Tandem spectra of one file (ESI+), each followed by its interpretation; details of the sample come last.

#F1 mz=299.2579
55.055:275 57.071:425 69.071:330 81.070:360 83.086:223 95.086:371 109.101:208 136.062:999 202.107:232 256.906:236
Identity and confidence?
The ion is C18H35O3+. Confidence 0.99. RT = 90 s.
Peaks: m/z 55.055 C4H7+; m/z 57.071 C4H9+; m/z 69.071 C5H9+; m/z 81.070 C6H9+; m/z 83.086 C6H11+; m/z 95.086 C7H11+; m/z 109.101 C8H13+ (C10H22O3 lost)

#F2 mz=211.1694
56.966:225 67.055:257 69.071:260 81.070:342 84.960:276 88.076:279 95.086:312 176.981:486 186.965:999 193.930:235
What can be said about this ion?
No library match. Formula: undetermined. Fragments with one fitting formula: 95.086 C7H11+, 81.070 C6H9+, 69.071 C5H9+, 67.055 C5H7+. RT = 111 s

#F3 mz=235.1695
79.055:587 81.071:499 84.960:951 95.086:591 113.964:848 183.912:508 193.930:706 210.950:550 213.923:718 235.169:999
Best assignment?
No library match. Formula: undetermined. Fragments with one fitting formula: 95.086 C7H11+, 81.071 C6H9+, 79.055 C6H7+. RT = 125 s

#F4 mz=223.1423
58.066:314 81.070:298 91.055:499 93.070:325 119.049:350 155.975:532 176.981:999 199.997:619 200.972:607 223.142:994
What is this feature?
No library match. Formula: undetermined. Fragments with one fitting formula: 81.070 C6H9+, 58.066 C3H8N+. RT = 133 s

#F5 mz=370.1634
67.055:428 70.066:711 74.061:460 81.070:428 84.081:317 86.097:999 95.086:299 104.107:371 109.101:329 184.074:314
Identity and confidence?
Best ion formula, uncertain: C14H29NO8P+. A better scan would help confirm this. Confidence 0.86. RT = 135 s.
Peaks: m/z 67.055 C5H7+; m/z 70.066 C4H8N+; m/z 74.061 C3H8NO+; m/z 81.070 C6H9+; m/z 84.081 C5H10N+; m/z 86.097 C5H12N+; m/z 95.086 C7H11+; m/z 104.107 C5H14NO+; m/z 109.101 C8H13+; m/z 184.074 C5H15NO4P+ (C9H14O4 lost)

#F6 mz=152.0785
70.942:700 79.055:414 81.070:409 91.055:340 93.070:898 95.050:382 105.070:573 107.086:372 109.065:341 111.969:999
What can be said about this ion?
Best ion formula, uncertain: C9H11O2+. What was isolated is the M+1 isotope of that ion. Confidence 0.86. RT = 148 s

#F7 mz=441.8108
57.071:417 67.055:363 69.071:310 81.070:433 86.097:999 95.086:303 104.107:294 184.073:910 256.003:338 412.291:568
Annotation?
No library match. Formula: undetermined. Fragments with one fitting formula: 104.107 C5H14NO+, 95.086 C7H11+, 86.097 C5H12N+, 81.070 C6H9+, 69.071 C5H9+, 67.055 C5H7+, 57.071 C4H9+. Often a marker: 104.107 (choline); isomers are possible. RT = 350 s

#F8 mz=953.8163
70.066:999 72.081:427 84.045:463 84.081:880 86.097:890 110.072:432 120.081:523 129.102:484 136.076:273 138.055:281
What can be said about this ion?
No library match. Formula: undetermined. Fragments with one fitting formula: 120.081 C8H10N+, 110.072 C5H8N3+, 86.097 C5H12N+, 84.081 C5H10N+, 84.045 C4H6NO+, 72.081 C4H10N+, 70.066 C4H8N+. Often a marker: 120.081 (phenylalanine immonium), 110.072 (histidine immonium), 84.081 (lysine or pipecolate immonium); isomers are possible. RT = 351 s

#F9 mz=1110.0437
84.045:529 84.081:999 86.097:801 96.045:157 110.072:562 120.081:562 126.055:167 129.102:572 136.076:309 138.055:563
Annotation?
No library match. Formula: undetermined. Fragments with one fitting formula: 120.081 C8H10N+, 110.072 C5H8N3+, 96.045 C5H6NO+, 86.097 C5H12N+, 84.081 C5H10N+, 84.045 C4H6NO+. Often a marker: 120.081 (phenylalanine immonium), 110.072 (histidine immonium), 86.097 (leucine or isoleucine immonium); isomers are possible. RT = 356 s

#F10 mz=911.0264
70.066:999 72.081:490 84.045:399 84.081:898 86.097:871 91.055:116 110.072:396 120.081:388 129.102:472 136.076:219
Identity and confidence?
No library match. Formula: undetermined. Fragments with one fitting formula: 120.081 C8H10N+, 110.072 C5H8N3+, 91.055 C7H7+, 86.097 C5H12N+, 84.081 C5H10N+, 84.045 C4H6NO+, 72.081 C4H10N+, 70.066 C4H8N+. Often a marker: 120.081 (phenylalanine immonium), 110.072 (histidine immonium), 84.081 (lysine or pipecolate immonium); isomers are possible. RT = 357 s

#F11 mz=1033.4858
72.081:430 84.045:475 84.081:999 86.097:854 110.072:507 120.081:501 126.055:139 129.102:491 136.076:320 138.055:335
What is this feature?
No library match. Formula: undetermined. Fragments with one fitting formula: 120.081 C8H10N+, 110.072 C5H8N3+, 86.097 C5H12N+, 84.081 C5H10N+, 84.045 C4H6NO+, 72.081 C4H10N+. Often a marker: 120.081 (phenylalanine immonium), 110.072 (histidine immonium), 86.097 (leucine or isoleucine immonium); isomers are possible. RT = 358 s

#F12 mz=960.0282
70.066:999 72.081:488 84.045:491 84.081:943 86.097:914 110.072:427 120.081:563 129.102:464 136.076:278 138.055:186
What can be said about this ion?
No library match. Formula: undetermined. Fragments with one fitting formula: 120.081 C8H10N+, 110.072 C5H8N3+, 86.097 C5H12N+, 84.081 C5H10N+, 84.045 C4H6NO+, 72.081 C4H10N+, 70.066 C4H8N+. Often a marker: 120.081 (phenylalanine immonium), 110.072 (histidine immonium), 84.081 (lysine or pipecolate immonium); isomers are possible. RT = 359 s

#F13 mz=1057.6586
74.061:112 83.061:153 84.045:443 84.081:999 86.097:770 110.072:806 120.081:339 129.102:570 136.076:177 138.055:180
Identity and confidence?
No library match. Formula: undetermined. Fragments with one fitting formula: 120.081 C8H10N+, 110.072 C5H8N3+, 86.097 C5H12N+, 84.081 C5H10N+, 84.045 C4H6NO+, 83.061 C4H7N2+, 74.061 C3H8NO+. Often a marker: 120.081 (phenylalanine immonium), 110.072 (histidine immonium), 86.097 (leucine or isoleucine immonium); isomers are possible. RT = 361 s

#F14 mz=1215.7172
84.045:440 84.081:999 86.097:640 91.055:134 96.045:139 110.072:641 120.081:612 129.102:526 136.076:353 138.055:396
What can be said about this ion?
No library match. Formula: undetermined. Fragments with one fitting formula: 120.081 C8H10N+, 110.072 C5H8N3+, 96.045 C5H6NO+, 91.055 C7H7+, 86.097 C5H12N+, 84.081 C5H10N+, 84.045 C4H6NO+. Often a marker: 120.081 (phenylalanine immonium), 110.072 (histidine immonium), 86.097 (leucine or isoleucine immonium); isomers are possible. RT = 362 s

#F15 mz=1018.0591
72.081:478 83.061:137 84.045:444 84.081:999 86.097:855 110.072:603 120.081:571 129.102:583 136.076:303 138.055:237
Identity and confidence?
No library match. Formula: undetermined. Fragments with one fitting formula: 120.081 C8H10N+, 110.072 C5H8N3+, 86.097 C5H12N+, 84.081 C5H10N+, 84.045 C4H6NO+, 83.061 C4H7N2+, 72.081 C4H10N+. Often a marker: 120.081 (phenylalanine immonium), 110.072 (histidine immonium), 86.097 (leucine or isoleucine immonium); isomers are possible. RT = 363 s

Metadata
Source: Mus musculus
Acquired on: Q Exactive
Sample metadata: method: C8 column, positive mode, Q Exactive; extract: methanol-water (1:1); material: heart slices; latitude and longitude as deposited: 35.19 N, 97.44 W
Study: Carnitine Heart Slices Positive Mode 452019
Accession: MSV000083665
